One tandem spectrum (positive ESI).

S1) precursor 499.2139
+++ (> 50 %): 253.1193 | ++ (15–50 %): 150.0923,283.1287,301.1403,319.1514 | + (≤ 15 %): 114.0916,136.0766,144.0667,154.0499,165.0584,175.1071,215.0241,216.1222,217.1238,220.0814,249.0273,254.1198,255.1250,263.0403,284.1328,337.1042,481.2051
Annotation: Neutral losses: C6H12O6 to 319.1514, C12H20O10 to 175.1071. Candidate ion formulas, none certain: C19H35N2O13+ (score 0.32, explains 100%). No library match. RT 0.4 min.

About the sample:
Species: Homo sapiens
MS platform: maXis
Preparation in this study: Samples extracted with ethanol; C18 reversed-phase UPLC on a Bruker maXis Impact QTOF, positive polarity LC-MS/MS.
Run details: material: feces; method: C18 RP-UPLC maXis Impact positive mode; clinical group: healthy late preterm infant
Repository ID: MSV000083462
